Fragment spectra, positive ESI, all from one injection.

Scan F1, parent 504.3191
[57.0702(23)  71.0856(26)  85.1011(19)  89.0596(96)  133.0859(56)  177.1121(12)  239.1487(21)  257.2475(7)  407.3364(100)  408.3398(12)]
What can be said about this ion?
Likely C12-alkyl-5-ethoxy-sulfate, CCCCCCCCCCCCOCCOCCOCCOCCOCCOS(=O)(=O)O or a close isomer (C22H46O9S, [M+NH4]+). Class: Organic sulfuric acids and derivatives. (p = 0.72). tR 6.8 min.
Possible structures for C22H46O9S [M+NH4]+ (probability): C12-alkyl-5-ethoxy-sulfate, CCCCCCCCCCCCOCCOCCOCCOCCOCCOS(=O)(=O)O: 0.72 | none of these: 0.28

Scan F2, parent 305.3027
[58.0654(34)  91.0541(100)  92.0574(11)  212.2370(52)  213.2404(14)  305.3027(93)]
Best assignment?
Likely Benzododecinium, CCCCCCCCCCCC[N+](C)(C)Cc1ccccc1 or a close isomer (C21H38N, [M]+). Class: Benzene and substituted derivatives. What was isolated is the M+1 isotope of that ion. (p = 0.89). tR 6.3 min.

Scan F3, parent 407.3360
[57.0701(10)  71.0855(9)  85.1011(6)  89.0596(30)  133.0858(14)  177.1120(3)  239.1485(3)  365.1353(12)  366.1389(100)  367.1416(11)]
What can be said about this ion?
Composition C22H47O6+; not identified further. Some main peaks are unassigned, so the spectrum may be mixed. tR 6.8 min.

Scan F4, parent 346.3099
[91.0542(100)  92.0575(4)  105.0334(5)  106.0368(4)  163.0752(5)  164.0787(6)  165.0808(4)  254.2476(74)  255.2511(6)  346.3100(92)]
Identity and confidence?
Likely formula C23H40NO ([M]+, ion C23H40NO+). Class: Benzene and substituted derivatives. (p = 0.87). tR 6.8 min.
Possible structures for C23H40NO [M]+ (probability): CC(=O)CCCCCCCCCCCC[N+](C)(C)Cc1ccccc1: 0.06 | CCCCCCCCCCCC(=O)CC[N+](C)(C)Cc1ccccc1 (in silico): 0.04 | CCCCCCCCC(=O)CCCCC[N+](C)(C)Cc1ccccc1 (in silico): 0.03 | none of these: 0.87

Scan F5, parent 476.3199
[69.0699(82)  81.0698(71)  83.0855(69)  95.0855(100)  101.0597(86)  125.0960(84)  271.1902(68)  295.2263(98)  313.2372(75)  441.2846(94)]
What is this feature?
Likely formula C24H42O8 ([M+NH4]+, ion C24H46NO8+). (p = 0.80). tR 6.3 min.
Possible structures for C24H42O8 [M+NH4]+ (probability): 6-[12-(5-carboxypentanoyloxy)dodecoxy]-6-oxohexanoic acid, O=C(O)CCCCC(=O)OCCCCCCCCCCCCOC(=O)CCCCC(=O)O: 0.11 | none of these: 0.89

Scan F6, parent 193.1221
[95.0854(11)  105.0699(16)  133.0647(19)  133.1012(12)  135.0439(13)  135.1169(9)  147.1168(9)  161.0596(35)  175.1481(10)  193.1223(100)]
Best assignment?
Composition C12H17O2+; not identified further. (p = 0.99). tR 6.4 min.

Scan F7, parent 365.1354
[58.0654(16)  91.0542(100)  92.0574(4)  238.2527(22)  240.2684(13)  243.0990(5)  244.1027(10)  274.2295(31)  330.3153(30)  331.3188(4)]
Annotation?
Ion formula probably C20H22NaO5+. Some main peaks are unassigned, so the spectrum may be mixed. tR 6.8 min.

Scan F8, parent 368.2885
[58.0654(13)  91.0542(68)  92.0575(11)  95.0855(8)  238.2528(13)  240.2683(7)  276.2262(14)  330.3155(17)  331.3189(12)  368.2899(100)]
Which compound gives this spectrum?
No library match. Formula: undetermined. Low-mass fragments fit 95.0855 C7H11+, 91.0542 C7H7+, 58.0654 C3H8N+. Possible markers: 91.0542 (benzyl or tropylium). tR 6.8 min.

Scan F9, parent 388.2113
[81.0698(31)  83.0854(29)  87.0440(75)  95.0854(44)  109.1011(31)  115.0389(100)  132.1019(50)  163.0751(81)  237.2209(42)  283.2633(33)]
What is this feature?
Composition C22H30NO5+; not identified further. A better scan would help confirm this. (p = 0.95). tR 6.8 min.

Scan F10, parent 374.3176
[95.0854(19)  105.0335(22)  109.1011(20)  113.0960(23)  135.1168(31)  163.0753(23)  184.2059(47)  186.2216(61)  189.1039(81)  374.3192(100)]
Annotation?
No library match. Formula: undetermined. Low-mass fragments fit 135.1168 C10H15+, 113.0960 C7H13O+, 109.1011 C8H13+, 95.0854 C7H11+. tR 6.8 min.

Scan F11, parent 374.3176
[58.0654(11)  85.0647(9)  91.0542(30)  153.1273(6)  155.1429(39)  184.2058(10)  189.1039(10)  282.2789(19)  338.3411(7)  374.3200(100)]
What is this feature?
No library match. Formula: undetermined. Precursor loses HCl to 338.3411. Low-mass fragments fit 155.1429 C10H19O+, 153.1273 C10H17O+, 91.0542 C7H7+, 85.0647 C5H9O+, 58.0654 C3H8N+. Possible markers: 91.0542 (benzyl or tropylium). tR 6.4 min.

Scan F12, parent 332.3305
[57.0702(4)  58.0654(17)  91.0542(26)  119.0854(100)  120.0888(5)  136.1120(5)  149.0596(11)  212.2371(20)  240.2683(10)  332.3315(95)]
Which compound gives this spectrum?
Ion formula probably C23H42N+. (p = 0.79). tR 6.7 min.
Possible structures for C23H42N [M]+ (probability): dodecyl-[(4-ethylphenyl)methyl]-dimethylazanium, CCCCCCCCCCCC[N+](C)(C)Cc1ccc(CC)cc1: 0.27 | Benzyl-dimethyl-tetradecylammonium, CCCCCCCCCCCCCC[N+](C)(C)Cc1ccccc1: 0.08 | dodecyl-dimethyl-(1-phenylpropan-2-yl)azanium, CCCCCCCCCCCC[N+](C)(C)C(C)Cc1ccccc1: 0.06 | none of these: 0.59

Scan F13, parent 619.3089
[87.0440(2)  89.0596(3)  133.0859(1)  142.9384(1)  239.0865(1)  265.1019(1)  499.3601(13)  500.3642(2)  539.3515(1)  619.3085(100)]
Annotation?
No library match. Formula: undetermined. Precursor loses SO3 to 539.3515. Low-mass fragments fit 133.0859 C6H13O3+, 89.0596 C4H9O2+, 87.0440 C4H7O2+. Possible markers: 89.0596 (polyethylene glycol unit). tR 6.8 min.

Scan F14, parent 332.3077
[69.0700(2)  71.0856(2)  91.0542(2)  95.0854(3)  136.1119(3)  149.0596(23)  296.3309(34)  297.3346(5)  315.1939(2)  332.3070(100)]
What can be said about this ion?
Ion formula probably C20H43ClN+. (p = 0.58). tR 6.6 min.

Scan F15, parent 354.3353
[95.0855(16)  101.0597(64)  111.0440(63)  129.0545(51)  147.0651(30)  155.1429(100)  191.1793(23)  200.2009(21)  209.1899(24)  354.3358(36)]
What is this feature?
Ion formula probably C22H44NO2+. A better scan would help confirm this. (p = 0.79). tR 6.3 min.

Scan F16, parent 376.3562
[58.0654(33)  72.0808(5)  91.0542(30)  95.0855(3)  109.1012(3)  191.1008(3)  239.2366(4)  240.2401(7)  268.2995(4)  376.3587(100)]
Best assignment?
Ion formula probably C25H46NO+. (p = 0.81). tR 6.8 min.

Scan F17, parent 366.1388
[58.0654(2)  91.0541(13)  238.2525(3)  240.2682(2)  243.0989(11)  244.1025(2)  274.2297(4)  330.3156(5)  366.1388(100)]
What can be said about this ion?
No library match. Formula: undetermined. Low-mass fragments fit 91.0541 C7H7+, 58.0654 C3H8N+. Possible markers: 91.0541 (benzyl or tropylium). tR 6.8 min.

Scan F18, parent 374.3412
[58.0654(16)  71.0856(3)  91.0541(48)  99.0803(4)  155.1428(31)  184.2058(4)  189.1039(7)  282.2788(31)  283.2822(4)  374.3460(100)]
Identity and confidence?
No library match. Formula candidates: C25H44NO+ (score 0.67, explains 75%). The first would be C25H43NO as [M+H]+. Low-mass fragments fit 155.1428 C10H19O+, 99.0803 C6H11O+, 91.0541 C7H7+, 71.0856 C5H11+, 58.0654 C3H8N+. Possible markers: 91.0541 (benzyl or tropylium). tR 6.4 min.

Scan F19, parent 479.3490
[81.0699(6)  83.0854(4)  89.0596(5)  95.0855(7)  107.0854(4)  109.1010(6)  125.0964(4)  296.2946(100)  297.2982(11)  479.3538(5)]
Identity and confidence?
Ion formula probably C24H51N2O5S+. (p = 0.69). tR 6.3 min.
Possible structures for C24H50N2O5S [M+H]+ (probability): CCCCCCCCCCCCCCCC(=O)NCCC[N+](C)(C)CC(O)CS(=O)(=O)[O-]: 0.44 | none of these: 0.56

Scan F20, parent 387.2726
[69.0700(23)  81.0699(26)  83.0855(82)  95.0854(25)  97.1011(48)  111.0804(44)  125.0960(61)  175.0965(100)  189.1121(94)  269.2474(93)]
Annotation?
Likely formula C21H38O6 ([M+H]+, ion C21H39O6+). (p = 0.74). tR 6.5 min.

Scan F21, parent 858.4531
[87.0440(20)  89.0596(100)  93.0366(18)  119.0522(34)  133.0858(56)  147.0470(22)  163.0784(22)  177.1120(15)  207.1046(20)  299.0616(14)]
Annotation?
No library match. Formula: undetermined. Low-mass fragments fit 133.0858 C6H13O3+, 89.0596 C4H9O2+, 87.0440 C4H7O2+. Possible markers: 133.0858 (polyethylene glycol unit), 89.0596 (polyethylene glycol unit). tR 6.7 min.

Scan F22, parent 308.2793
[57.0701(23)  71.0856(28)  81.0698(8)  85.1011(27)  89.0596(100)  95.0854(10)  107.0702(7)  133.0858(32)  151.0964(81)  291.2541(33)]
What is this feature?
Tentatively 2-[2-(2-decoxyethoxy)ethoxy]ethanol, CCCCCCCCCCOCCOCCOCCO or a related isomer (C16H34O4, [M+NH4]+). Class: Organooxygen compounds. (p = 0.53). tR 6.5 min.
Possible structures for C16H34O4 [M+NH4]+ (probability): 2-[2-(2-decoxyethoxy)ethoxy]ethanol, CCCCCCCCCCOCCOCCOCCO: 0.53 | 2-[2-[2-(8-methylnonoxy)ethoxy]ethoxy]ethanol, CC(C)CCCCCCCOCCOCCOCCO: 0.11 | none of these: 0.36

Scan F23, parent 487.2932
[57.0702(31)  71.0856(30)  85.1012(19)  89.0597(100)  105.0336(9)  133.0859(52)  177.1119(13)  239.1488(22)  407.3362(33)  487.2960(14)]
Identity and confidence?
Tentatively C12-alkyl-5-ethoxy-sulfate, CCCCCCCCCCCCOCCOCCOCCOCCOCCOS(=O)(=O)O or a related isomer (C22H46O9S, [M+H]+). Class: Organic sulfuric acids and derivatives. (p = 0.66). tR 6.8 min.
Possible structures for C22H46O9S [M+H]+ (probability): C12-alkyl-5-ethoxy-sulfate, CCCCCCCCCCCCOCCOCCOCCOCCOCCOS(=O)(=O)O: 0.66 | none of these: 0.34

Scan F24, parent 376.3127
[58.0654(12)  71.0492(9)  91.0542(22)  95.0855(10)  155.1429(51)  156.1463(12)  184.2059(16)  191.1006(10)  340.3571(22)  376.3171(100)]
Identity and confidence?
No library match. Formula: undetermined. Low-mass fragments fit 155.1429 C10H19O+, 95.0855 C7H11+, 91.0542 C7H7+, 71.0492 C4H7O+, 58.0654 C3H8N+. Possible markers: 91.0542 (benzyl or tropylium). tR 6.3 min.

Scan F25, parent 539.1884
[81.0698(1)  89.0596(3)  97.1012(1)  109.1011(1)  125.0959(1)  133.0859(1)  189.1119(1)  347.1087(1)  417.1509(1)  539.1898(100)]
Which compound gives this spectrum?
Ion formula probably C27H32NaO10+. (p = 0.73). tR 6.4 min.

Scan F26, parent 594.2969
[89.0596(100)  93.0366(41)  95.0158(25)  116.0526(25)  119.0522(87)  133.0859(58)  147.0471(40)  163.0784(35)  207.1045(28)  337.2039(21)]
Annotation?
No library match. Formula: undetermined. Low-mass fragments fit 133.0859 C6H13O3+, 89.0596 C4H9O2+. Possible markers: 133.0859 (polyethylene glycol unit), 89.0596 (polyethylene glycol unit). tR 6.7 min.

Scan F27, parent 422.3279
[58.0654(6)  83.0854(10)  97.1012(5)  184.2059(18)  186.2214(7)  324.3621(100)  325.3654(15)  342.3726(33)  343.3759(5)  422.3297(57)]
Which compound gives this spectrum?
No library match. Formula: undetermined. Low-mass fragments fit 83.0854 C6H11+, 58.0654 C3H8N+. tR 6.3 min.

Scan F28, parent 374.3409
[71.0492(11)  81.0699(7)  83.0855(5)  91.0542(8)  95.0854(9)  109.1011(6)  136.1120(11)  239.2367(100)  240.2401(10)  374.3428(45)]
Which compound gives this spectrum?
Likely formula C25H44NO ([M]+, ion C25H44NO+). Class: Benzene and substituted derivatives. (p = 0.88). tR 6.8 min.
Possible structures for C25H44NO [M]+ (probability): CCCCCCCCCCCC(=O)CCCC[N+](C)(C)Cc1ccccc1 (in silico): 0.15 | CCCCCCCCCCCCC(=O)CCC[N+](C)(C)Cc1ccccc1 (in silico): 0.06 | none of these: 0.79

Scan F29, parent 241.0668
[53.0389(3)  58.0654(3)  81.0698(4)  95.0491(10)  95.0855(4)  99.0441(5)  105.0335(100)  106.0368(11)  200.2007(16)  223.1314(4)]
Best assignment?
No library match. Formula candidates: C7H17N2O3S2+ (score 0.10, explains 68%). Low-mass fragments fit 95.0491 C6H7O+. tR 6.8 min.

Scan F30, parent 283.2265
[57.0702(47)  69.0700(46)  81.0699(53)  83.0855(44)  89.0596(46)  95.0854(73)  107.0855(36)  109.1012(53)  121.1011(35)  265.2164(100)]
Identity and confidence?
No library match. Formula: undetermined. Precursor loses H2O to 265.2164. Low-mass fragments fit 109.1012 C8H13+, 107.0855 C8H11+, 95.0854 C7H11+, 89.0596 C4H9O2+, 83.0855 C6H11+, 81.0699 C6H9+, 69.0700 C5H9+, 57.0702 C4H9+. Possible markers: 89.0596 (polyethylene glycol unit). tR 6.6 min.

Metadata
Source given for the study: built environment
MS platform: Q Exactive
Material: plastic surface swab
Surface location: water_fountain
Method: C18 positive ESI Q Exactive Plus
Extract: 50% ethanol
Setting: research building
Data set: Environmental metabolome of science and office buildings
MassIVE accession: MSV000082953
